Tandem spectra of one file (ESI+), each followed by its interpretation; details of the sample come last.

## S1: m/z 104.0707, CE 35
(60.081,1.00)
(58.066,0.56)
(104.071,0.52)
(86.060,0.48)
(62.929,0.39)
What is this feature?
Composition C4H10NO2+; not identified further. Eluted at 2.6 min.
Annotated peaks: m/z 104.071 C4H10NO2+ precursor; m/z 86.060 C4H8NO+; m/z 60.081 C3H10N+; m/z 58.066 C3H8N+
Possible structures (probability): gamma-Butyrolactone, O=C1CCCO1 as [M+NH4]+: 0.27; 1-amino-1-hydroxybutan-2-one, CCC(=O)C(N)O as [M+H]+: 0.04; not listed: 0.69

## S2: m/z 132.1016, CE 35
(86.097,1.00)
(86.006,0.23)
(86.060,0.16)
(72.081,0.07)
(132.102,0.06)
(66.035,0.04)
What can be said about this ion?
Likely formula C6H13NO2 ([M+H]+, ion C6H14NO2+). Likely class: Carboxylic acids and derivatives. Eluted at 2.0 min.
Annotated peaks: m/z 132.102 C6H14NO2+ precursor; m/z 86.097 C5H12N+; m/z 86.060 C4H8NO+; m/z 72.081 C4H10N+; m/z 66.035 C4H4N+
Possible structures for C6H13NO2 [M+H]+ (probability): Leucine, CC(C)CC(N)C(=O)O: 0.10; not listed: 0.90

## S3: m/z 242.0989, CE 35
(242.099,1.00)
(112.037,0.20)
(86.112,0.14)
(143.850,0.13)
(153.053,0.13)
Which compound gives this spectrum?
Tentatively pantothenic acid, CC(C)(CO)C(O)C(=O)NCCC(=O)O (C9H17NO5, [M+Na]+). Eluted at 2.5 min.
Annotated peaks: m/z 242.099 C9H17NNaO5+ precursor; m/z 153.053 C6H10NaO3+; m/z 112.037 C3H7NNaO2+
Possible structures for C9H17NO5 [M+Na]+ (probability): pantothenic acid, CC(C)(CO)C(O)C(=O)NCCC(=O)O: 0.68; not listed: 0.32

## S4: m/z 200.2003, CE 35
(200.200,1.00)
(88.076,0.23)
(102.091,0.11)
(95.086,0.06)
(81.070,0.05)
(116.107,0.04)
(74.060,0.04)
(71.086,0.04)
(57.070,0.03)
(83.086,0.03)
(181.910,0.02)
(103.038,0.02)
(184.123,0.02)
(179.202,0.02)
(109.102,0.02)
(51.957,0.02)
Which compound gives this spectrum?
[M+H]+ of C12H25NO; probably Dodecanamide, CCCCCCCCCCCC(N)=O or a near isomer. Likely class: Fatty Acyls. Eluted at 1.9 min.
Annotated peaks: m/z 200.200 C12H26NO+ precursor; m/z 116.107 C6H14NO+; m/z 109.102 C8H13+; m/z 102.091 C5H12NO+; m/z 95.086 C7H11+; m/z 88.076 C4H10NO+; m/z 83.086 C6H11+; m/z 81.070 C6H9+; m/z 74.060 C3H8NO+; m/z 71.086 C5H11+; m/z 57.070 C4H9+
Possible structures for C12H25NO [M+H]+ (probability): Dodecanamide, CCCCCCCCCCCC(N)=O: 0.79; not listed: 0.21

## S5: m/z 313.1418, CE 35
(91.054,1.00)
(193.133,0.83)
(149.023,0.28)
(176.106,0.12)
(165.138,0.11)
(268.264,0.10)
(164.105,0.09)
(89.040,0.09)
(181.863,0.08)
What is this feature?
[M+H]+ of C19H20O4; probably Benzyl butyl phthalate, CCCCOC(=O)c1ccccc1C(=O)OCc1ccccc1 or a near isomer. Likely class: Benzene and substituted derivatives. Eluted at 1.5 min.
Annotated peaks: m/z 149.023 C8H5O3+; m/z 91.054 C7H7+
Possible structures for C19H20O4 [M+H]+ (probability): Benzyl butyl phthalate, CCCCOC(=O)c1ccccc1C(=O)OCc1ccccc1: 0.36; 1-O-benzyl 2-O-(2-methylpropyl) benzene-1,2-dicarboxylate, CC(C)COC(=O)c1ccccc1C(=O)OCc1ccccc1: 0.03; not listed: 0.61

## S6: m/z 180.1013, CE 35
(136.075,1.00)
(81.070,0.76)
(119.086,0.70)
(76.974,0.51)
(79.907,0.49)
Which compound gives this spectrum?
Likely formula C10H13NO2 ([M+H]+, ion C10H14NO2+). The spectrum may be mixed. Eluted at 2.1 min.
Annotated peaks: m/z 136.075 C8H10NO+; m/z 119.086 C9H11+; m/z 81.070 C6H9+

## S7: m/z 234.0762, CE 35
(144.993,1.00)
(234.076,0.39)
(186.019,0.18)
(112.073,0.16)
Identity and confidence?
Tentatively C[N+](C)(CCO)CCCS(=O)(=O)[O-] (C7H17NO4S, [M+Na]+). Likely class: Organic sulfonic acids and derivatives. Eluted at 1.6 min.
Annotated peaks: m/z 234.076 C7H17NNaO4S+ precursor; m/z 144.993 C3H6NaO3S+; m/z 112.073 C4H11NNaO+
Possible structures for C7H17NO4S [M+Na]+ (probability): C[N+](C)(CCO)CCCS(=O)(=O)[O-]: 0.53; not listed: 0.47

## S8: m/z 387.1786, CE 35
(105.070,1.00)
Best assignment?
Tentatively Cc1ccc(C2OC3COC(c4ccc(C)cc4)OC3C(C(O)CO)O2)cc1 (C22H26O6, [M+H]+). Eluted at 1.8 min.
Annotated peaks: m/z 105.070 C8H9+
Possible structures for C22H26O6 [M+H]+ (probability): Cc1ccc(C2OC3COC(c4ccc(C)cc4)OC3C(C(O)CO)O2)cc1: 0.51; Cc1ccc(C2OCC(C3OC(c4ccc(C)cc4)OC3C(O)CO)O2)cc1: 0.05; Cc1ccc(C2OCC(C(O)C(O)C3COC(c4ccc(C)cc4)O3)O2)cc1: 0.04; not listed: 0.40

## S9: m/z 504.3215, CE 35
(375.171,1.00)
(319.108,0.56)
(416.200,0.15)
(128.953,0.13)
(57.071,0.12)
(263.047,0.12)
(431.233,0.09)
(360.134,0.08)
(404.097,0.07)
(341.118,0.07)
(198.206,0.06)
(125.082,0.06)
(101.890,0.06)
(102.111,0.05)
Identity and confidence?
Ion formula probably C29H47NO4P+. This ion alone may not settle the call. Eluted at 1.6 min.
Annotated peaks: m/z 431.233 C25H36O4P+; m/z 375.171 C21H28O4P+; m/z 319.108 C17H20O4P+; m/z 263.047 C13H12O4P+; m/z 57.071 C4H9+

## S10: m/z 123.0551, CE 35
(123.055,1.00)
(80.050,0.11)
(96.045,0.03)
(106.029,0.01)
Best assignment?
[M+H]+ of C6H6N2O; probably Nicotinamide, NC(=O)c1cccnc1 or a near isomer. Likely class: Pyridines and derivatives. Eluted at 2.5 min.
Annotated peaks: m/z 123.055 C6H7N2O+ precursor; m/z 106.029 C6H4NO+; m/z 96.045 C5H6NO+; m/z 80.050 C5H6N+
Possible structures for C6H6N2O [M+H]+ (probability): Nicotinamide, NC(=O)c1cccnc1: 0.46; not listed: 0.54

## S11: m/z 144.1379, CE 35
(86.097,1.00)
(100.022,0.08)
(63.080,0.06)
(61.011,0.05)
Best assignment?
Likely formula C8H17NO ([M+H]+, ion C8H18NO+). Eluted at 2.0 min.
Annotated peaks: m/z 86.097 C5H12N+
Possible structures for C8H17NO [M+H]+ (probability): 4-(diethylamino)butan-2-one, CCN(CC)CCC(C)=O: 0.25; 4-(propylamino)pentan-2-one, CCCNC(C)CC(C)=O: 0.04; 4-[methyl(propan-2-yl)amino]butan-2-one, CC(=O)CCN(C)C(C)C: 0.03; not listed: 0.68

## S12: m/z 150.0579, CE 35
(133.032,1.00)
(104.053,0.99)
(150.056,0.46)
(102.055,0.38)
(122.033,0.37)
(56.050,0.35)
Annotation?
Likely formula C5H11NO2S ([M+H]+, ion C5H12NO2S+). Likely class: Carboxylic acids and derivatives. Eluted at 2.1 min.
Annotated peaks: m/z 133.032 C5H9O2S+; m/z 104.053 C4H10NS+; m/z 102.055 C4H8NO2+; m/z 56.050 C3H6N+
Possible structures for C5H11NO2S [M+H]+ (probability): Methionine, CSCCC(N)C(=O)O: 0.44; 2-(ethylamino)-2-methylsulfanylacetic acid, CCNC(SC)C(=O)O: 0.04; not listed: 0.52

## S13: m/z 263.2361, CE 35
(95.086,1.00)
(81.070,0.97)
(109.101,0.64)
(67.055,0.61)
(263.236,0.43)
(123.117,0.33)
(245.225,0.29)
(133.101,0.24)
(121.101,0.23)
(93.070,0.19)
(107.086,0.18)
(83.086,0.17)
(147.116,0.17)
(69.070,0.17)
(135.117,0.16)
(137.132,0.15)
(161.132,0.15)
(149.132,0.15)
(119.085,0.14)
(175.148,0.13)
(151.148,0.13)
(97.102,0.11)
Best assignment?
Composition C18H31O+; not identified further. Likely class: Fatty Acyls. Eluted at 1.9 min.
Annotated peaks: m/z 263.236 C18H31O+ precursor; m/z 245.225 C18H29+; m/z 175.148 C13H19+; m/z 161.132 C12H17+; m/z 151.148 C11H19+; m/z 149.132 C11H17+; m/z 147.116 C11H15+; m/z 137.132 C10H17+; m/z 135.117 C10H15+; m/z 133.101 C10H13+; m/z 123.117 C9H15+; m/z 121.101 C9H13+; m/z 119.085 C9H11+; m/z 109.101 C8H13+; m/z 107.086 C8H11+; m/z 97.102 C7H13+; m/z 95.086 C7H11+; m/z 93.070 C7H9+; m/z 83.086 C6H11+; m/z 81.070 C6H9+; m/z 69.070 C5H9+; m/z 67.055 C5H7+

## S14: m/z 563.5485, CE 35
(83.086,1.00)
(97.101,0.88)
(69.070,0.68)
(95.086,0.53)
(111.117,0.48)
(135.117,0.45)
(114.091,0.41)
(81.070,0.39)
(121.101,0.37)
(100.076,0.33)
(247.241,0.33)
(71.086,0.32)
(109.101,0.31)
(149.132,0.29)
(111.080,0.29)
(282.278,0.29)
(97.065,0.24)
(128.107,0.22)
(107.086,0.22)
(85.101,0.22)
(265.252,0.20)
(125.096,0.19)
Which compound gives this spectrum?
Composition C36H71N2O2+; not identified further. A better scan would help confirm this. Eluted at 1.7 min.
Annotated peaks: m/z 282.278 C18H36NO+; m/z 265.252 C18H33O+; m/z 247.241 C18H31+; m/z 149.132 C11H17+; m/z 135.117 C10H15+; m/z 128.107 C7H14NO+; m/z 125.096 C8H13O+; m/z 121.101 C9H13+; m/z 114.091 C6H12NO+; m/z 111.117 C8H15+; m/z 111.080 C7H11O+; m/z 109.101 C8H13+; m/z 107.086 C8H11+; m/z 100.076 C5H10NO+; m/z 97.101 C7H13+; m/z 97.065 C6H9O+; m/z 95.086 C7H11+; m/z 85.101 C6H13+; m/z 83.086 C6H11+; m/z 81.070 C6H9+; m/z 71.086 C5H11+; m/z 69.070 C5H9+

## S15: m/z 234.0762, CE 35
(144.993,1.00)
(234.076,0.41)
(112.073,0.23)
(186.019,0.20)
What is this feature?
Tentatively C[N+](C)(CCO)CCCS(=O)(=O)[O-] (C7H17NO4S, [M+Na]+). Likely class: Organic sulfonic acids and derivatives. Eluted at 2.3 min.
Annotated peaks: m/z 234.076 C7H17NNaO4S+ precursor; m/z 144.993 C3H6NaO3S+; m/z 112.073 C4H11NNaO+
Possible structures for C7H17NO4S [M+Na]+ (probability): C[N+](C)(CCO)CCCS(=O)(=O)[O-]: 0.53; not listed: 0.47

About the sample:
Sample origin: Mus musculus
Mass spectrometer: Thermo Q Exactive Orbitrap
Run details: method: HILIC, polarity switching, 13C-glucose tracing; material: placenta; genotype: wild type; chromatography: HILIC; SeQuant ZIC-HILIC (150 x 2.1mm,5um)
Data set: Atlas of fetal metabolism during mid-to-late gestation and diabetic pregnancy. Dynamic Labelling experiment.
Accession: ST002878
